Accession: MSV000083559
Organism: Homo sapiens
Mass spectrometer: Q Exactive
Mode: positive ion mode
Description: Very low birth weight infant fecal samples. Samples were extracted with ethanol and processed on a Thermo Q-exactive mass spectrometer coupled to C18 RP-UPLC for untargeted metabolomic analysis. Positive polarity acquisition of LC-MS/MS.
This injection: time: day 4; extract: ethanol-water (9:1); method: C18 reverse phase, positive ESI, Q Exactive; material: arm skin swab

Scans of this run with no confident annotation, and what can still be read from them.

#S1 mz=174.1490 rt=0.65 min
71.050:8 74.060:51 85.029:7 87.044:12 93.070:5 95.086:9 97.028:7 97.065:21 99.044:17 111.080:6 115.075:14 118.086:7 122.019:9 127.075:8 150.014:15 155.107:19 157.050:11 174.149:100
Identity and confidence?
Losses from the precursor: C4H8 to 118.086, C3H9N to 115.075. Fragment formulas: 115.075 C6H11O2+, 97.065 C6H9O+, 95.086 C7H11+, 87.044 C4H7O2+, 74.060 C3H8NO+, 71.050 C4H7O+. [M+H]+ of C9H19NO2; best candidate, uncertain: CC1(C)CC(O)CC(C)(C)N1O.
Structure candidates for C9H19NO2 [M+H]+, most likely first: CC1(C)CC(O)CC(C)(C)N1O (55%); 3,3,7,7-tetramethyloxazepan-5-ol, CC1(C)CC(O)CC(C)(C)ON1 (3%); none of these (42%)

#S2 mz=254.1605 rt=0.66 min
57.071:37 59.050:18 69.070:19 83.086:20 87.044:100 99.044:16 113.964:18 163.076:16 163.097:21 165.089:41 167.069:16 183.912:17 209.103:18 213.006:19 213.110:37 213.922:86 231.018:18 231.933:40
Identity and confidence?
Losses from the precursor: C2H7N to 209.103, C3H9NO2 to 163.097. Ion C10H24NO6+, likely [M+NH4]+ of C10H20O6; structure open. This scan alone may not settle the call.

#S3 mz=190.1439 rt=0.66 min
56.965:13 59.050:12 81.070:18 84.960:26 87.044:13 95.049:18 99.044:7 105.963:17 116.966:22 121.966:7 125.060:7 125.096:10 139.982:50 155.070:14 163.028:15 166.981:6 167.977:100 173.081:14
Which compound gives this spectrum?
Fragment formulas: 95.049 C6H7O+, 87.044 C4H7O2+, 81.070 C6H9+. Tentative composition C9H20NO3+. Much of the strong signal is not assigned to this ion.

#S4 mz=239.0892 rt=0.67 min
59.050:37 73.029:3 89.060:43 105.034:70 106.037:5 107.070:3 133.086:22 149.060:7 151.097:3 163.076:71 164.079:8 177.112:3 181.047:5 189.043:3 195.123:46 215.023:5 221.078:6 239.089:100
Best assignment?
Tentative composition C10H16NaO5+. This scan alone may not settle the call.

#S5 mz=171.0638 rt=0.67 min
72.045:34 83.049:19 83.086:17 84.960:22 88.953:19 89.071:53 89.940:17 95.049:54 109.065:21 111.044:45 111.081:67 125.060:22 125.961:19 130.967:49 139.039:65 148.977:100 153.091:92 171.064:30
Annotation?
Main product ions: 139.039 C7H7O3+, 111.044 C6H7O2+, 95.049 C6H7O+. Ion C8H11O4+, likely [M+H]+ of C8H10O4; structure open.

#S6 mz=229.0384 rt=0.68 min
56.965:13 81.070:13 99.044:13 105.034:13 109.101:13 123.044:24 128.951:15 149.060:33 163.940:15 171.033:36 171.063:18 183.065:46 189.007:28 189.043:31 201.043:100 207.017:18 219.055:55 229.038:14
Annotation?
Losses from the precursor: CO to 201.043. Fragments with one fitting formula: 81.070 C6H9+.

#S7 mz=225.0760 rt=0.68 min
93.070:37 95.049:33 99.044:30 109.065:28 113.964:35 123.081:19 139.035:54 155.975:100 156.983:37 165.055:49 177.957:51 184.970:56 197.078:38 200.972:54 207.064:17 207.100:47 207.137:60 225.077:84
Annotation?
Losses from the precursor: C2H4O2 to 165.055. Tentative composition C11H13O5+. Another ion of the same compound would help confirm this.

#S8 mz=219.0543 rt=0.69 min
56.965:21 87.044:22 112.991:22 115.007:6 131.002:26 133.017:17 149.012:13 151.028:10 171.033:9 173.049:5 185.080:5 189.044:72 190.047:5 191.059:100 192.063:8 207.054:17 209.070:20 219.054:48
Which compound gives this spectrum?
Reads as calcium adduct ion (CaC7H15O5+).

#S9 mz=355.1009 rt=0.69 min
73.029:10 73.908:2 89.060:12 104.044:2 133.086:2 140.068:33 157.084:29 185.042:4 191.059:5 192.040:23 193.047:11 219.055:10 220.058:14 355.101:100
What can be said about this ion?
Losses from the precursor: C6H10O5 to 193.047. Main product ions: 193.047 C8H10NaO4+, 185.042 C6H10NaO5+, 157.084 C6H14NaO3+, 133.086 C6H13O3+, 89.060 C4H9O2+, 73.029 C3H5O2+. Tentative composition C14H20NaO9+.

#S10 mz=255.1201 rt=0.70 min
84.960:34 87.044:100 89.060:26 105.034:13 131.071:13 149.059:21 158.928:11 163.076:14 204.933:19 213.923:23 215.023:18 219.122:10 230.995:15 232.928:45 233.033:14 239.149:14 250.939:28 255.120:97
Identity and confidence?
Tentative composition C11H20NaO5+. This scan alone may not settle the call.

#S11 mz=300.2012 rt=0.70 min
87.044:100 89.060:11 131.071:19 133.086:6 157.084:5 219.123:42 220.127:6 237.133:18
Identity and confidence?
Assigned ions: 237.133 C10H21O6+, 219.123 C10H19O5+, 133.086 C6H13O3+, 131.071 C6H11O3+, 89.060 C4H9O2+, 87.044 C4H7O2+. [M+NH4]+ of C12H26O7; best candidate, uncertain: Hexaethylene glycol, OCCOCCOCCOCCOCCOCCO.
Structure candidates for C12H26O7 [M+NH4]+, most likely first: Hexaethylene glycol, OCCOCCOCCOCCOCCOCCO (60%); none of these (40%)

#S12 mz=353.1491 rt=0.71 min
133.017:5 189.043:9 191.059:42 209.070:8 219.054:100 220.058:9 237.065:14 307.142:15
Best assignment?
Formula candidates: C12H25N4O6S+ (94% of fragment height).

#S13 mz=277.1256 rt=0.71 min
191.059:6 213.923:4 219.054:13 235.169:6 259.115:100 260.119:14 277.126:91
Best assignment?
Losses from the precursor: H2O to 259.115. Ion C10H22NaO7+, likely [M+Na]+ of C10H22O7; structure open. This scan alone may not settle the call.

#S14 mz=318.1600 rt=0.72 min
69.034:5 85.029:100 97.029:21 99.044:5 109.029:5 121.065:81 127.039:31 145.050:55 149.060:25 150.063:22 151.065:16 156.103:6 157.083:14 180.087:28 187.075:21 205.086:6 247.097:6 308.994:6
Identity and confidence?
Fragments with one fitting formula: 156.103 C8H14NO2+, 127.039 C6H7O3+, 85.029 C4H5O2+, 69.034 C4H5O+.

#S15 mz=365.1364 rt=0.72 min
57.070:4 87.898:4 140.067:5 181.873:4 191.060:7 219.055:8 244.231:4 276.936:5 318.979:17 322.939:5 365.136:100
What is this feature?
Tentative composition C20H22NaO5+. This scan alone may not settle the call.

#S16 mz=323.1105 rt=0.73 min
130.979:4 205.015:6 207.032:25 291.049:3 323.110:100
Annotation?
Tentative composition C14H20NaO7+. Another ion of the same compound would help confirm this.

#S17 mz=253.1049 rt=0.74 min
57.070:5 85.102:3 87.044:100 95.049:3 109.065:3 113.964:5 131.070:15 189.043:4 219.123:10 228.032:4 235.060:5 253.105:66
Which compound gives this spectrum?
Main product ions: 131.070 C6H11O3+, 87.044 C4H7O2+, 57.070 C4H9+. Ion C11H18NaO5+, likely [M+Na]+ of C11H18O5; structure open.

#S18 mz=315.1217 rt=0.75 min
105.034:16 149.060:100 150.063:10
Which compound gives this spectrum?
Main product ions: 149.060 C9H9O2+, 105.034 C7H5O+. [M+H]+ of C18H18O5, probably Diethylene glycol dibenzoate, O=C(OCCOCCOC(=O)c1ccccc1)c1ccccc1.
Structure candidates for C18H18O5 [M+H]+, most likely first: Diethylene glycol dibenzoate, O=C(OCCOCCOC(=O)c1ccccc1)c1ccccc1 (84%); none of these (16%)

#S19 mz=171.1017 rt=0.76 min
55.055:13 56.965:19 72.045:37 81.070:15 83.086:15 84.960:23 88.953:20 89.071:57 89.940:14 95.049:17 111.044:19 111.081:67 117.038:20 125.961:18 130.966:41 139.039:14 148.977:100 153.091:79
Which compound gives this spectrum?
Losses from the precursor: H2O to 153.091, C2H4O2 to 111.081. Ion C9H15O3+, likely [M+H]+ of C9H14O3; structure open. Much of the strong signal is not assigned to this ion.

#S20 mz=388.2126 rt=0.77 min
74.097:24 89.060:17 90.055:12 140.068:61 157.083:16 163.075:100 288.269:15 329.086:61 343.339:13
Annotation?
Tentative composition C22H30NO5+. This scan alone may not settle the call. Much of the strong signal is not assigned to this ion.

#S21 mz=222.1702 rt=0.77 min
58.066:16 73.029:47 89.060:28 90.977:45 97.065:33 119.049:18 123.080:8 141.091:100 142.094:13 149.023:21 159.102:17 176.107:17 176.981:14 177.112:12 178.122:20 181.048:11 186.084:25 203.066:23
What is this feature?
Losses from the precursor: C2H7N to 177.112. Peaks explained: 141.091 C8H13O2+, 97.065 C6H9O+, 89.060 C4H9O2+, 73.029 C3H5O2+. Ion C10H24NO4+, likely [M+NH4]+ of C10H20O4; structure open.

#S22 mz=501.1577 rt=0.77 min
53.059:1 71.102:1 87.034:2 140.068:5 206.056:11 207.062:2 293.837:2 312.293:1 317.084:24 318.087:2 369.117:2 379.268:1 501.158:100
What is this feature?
Losses from the precursor: C5H8O4 to 369.117. Fragments: 317.084 C11H18NaO9+, 207.062 C9H12NaO4+. Tentatively COc1cc(OC)c(OC2OC(COC3OCC(O)(CO)C3O)C(O)C(O)C2O)c(OC)c1 or a related isomer (C20H30O13, [M+Na]+). Class: Organooxygen compounds.

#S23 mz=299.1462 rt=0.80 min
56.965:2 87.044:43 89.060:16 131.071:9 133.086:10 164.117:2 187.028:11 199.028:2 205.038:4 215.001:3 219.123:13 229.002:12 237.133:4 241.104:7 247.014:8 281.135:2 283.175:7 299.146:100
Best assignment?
Tentative composition C13H24NaO6+. This scan alone may not settle the call.

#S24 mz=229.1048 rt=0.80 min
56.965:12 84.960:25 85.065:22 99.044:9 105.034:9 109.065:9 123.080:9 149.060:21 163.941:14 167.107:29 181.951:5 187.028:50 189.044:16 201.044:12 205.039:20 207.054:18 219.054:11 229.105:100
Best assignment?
Tentative composition C9H18NaO5+. This scan alone may not settle the call.

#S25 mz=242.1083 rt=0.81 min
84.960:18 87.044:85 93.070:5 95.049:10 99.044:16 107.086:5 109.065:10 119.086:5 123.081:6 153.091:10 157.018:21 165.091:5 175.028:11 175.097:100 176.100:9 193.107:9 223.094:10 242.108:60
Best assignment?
No confident match or formula.
